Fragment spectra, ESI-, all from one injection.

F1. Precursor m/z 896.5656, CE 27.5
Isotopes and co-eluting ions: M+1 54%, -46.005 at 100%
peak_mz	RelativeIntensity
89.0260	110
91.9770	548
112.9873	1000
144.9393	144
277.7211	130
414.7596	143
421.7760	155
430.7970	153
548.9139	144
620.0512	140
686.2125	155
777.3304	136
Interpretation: Tentative composition C48H83NO12P-. This ion alone may not settle the call. Much of the strong signal is not assigned to this ion. tR 547 s.

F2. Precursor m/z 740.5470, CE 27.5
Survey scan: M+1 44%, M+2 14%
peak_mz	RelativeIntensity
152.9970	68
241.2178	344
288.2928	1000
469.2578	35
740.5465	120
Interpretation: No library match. Candidate ion formulas, none certain: C38H79NO10P- 0.68. Under C38H79NO10P-: peaks explained: 288.2928 C17H38NO2-, 241.2178 C15H29O2-, 152.9970 C3H6O5P-. tR 537 s.

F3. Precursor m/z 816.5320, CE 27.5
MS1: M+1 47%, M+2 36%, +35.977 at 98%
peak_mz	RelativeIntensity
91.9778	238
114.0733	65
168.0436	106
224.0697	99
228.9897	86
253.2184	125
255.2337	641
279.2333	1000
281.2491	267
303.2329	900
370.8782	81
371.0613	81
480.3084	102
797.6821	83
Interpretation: Likely the lipid PC 36:4 (C44H80NO8P, [M+Cl]-). A better scan would help confirm this. tR 538 s.

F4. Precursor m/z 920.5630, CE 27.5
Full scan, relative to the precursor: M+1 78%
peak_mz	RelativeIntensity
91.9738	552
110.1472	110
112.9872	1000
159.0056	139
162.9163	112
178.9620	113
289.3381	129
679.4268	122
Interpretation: Tentative composition C48H84NNaO12P-. This ion alone may not settle the call. tR 531 s.

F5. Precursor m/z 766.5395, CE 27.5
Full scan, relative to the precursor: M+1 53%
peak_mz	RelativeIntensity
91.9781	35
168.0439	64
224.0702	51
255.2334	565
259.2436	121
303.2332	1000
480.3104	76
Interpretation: [M-H]- of C43H78NO8P; a weak lead is CCC=CCC=CCC=CCC=CCCCCCCC(=O)OCC(COP(=O)(O)OCCN(C)C)OC(=O)CCCCCCCCCCCCCCC or something close to it. Likely class: Glycerophospholipids. tR 541 s.
Possible structures for C43H78NO8P [M-H]- (probability): 0.17 CCCCCC=CCC=CCC=CCC=CCCCC(=O)OC(COC(=O)CCCCCCCCCCCCCCC)COP(=O)(O)OCCN(C)C; 0.06 CCC=CCC=CCC=CCC=CCCCCCCC(=O)OCC(COP(=O)(O)OCCN(C)C)OC(=O)CCCCCCCCCCCCCCC; 0.77 not listed

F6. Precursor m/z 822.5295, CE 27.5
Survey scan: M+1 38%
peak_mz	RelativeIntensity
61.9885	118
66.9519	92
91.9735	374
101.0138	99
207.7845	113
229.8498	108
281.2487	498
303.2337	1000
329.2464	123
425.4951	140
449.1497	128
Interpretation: Tentative composition C45H77NO10P-. Likely class: Glycerophospholipids. A better scan would help confirm this. tR 547 s.

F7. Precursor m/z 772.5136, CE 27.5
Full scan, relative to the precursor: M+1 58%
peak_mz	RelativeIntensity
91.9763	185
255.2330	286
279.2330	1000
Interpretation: Fragment formulas: 279.2330 C18H31O2-, 255.2330 C16H31O2-. Likely formula C41H76NO10P ([M-H]-, ion C41H75NO10P-). tR 530 s.
Possible structures for C41H76NO10P [M-H]- (probability): 0.15 CCCCCC=CCC=CCCCCCCCC(=O)OC(COC(=O)CCCCCCCCCCCCCCC)COP(=O)(O)OCCNCC(=O)O; 0.85 not listed

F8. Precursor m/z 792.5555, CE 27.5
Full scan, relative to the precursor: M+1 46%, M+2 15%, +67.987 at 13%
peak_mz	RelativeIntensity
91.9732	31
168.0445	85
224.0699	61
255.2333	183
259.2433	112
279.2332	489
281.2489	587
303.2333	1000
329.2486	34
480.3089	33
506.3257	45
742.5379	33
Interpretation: Fragment formulas: 303.2333 C20H31O2-, 281.2489 C18H33O2-. [M-H]- of C45H80NO8P; a weak lead is PE-NMe2(20:4(8Z,11Z,14Z,17Z)/18:1(11Z)), CCC=CCC=CCC=CCC=CCCCCCCC(=O)OCC(COP(=O)(O)OCCN(C)C)OC(=O)CCCCCCCCCC=CCCCCCC or something close to it. Likely class: Glycerophospholipids. tR 541 s.
Possible structures for C45H80NO8P [M-H]- (probability): 0.10 PE-NMe2(20:4(8Z,11Z,14Z,17Z)/18:1(11Z)), CCC=CCC=CCC=CCC=CCCCCCCC(=O)OCC(COP(=O)(O)OCCN(C)C)OC(=O)CCCCCCCCCC=CCCCCCC; 0.08 PE-NMe2(18:1(11Z)/20:4(8Z,11Z,14Z,17Z)), CCC=CCC=CCC=CCC=CCCCCCCC(=O)OC(COC(=O)CCCCCCCCCC=CCCCCCC)COP(=O)(O)OCCN(C)C; 0.82 not listed

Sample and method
Instrument: Thermo Q Exactive Orbitrap
Study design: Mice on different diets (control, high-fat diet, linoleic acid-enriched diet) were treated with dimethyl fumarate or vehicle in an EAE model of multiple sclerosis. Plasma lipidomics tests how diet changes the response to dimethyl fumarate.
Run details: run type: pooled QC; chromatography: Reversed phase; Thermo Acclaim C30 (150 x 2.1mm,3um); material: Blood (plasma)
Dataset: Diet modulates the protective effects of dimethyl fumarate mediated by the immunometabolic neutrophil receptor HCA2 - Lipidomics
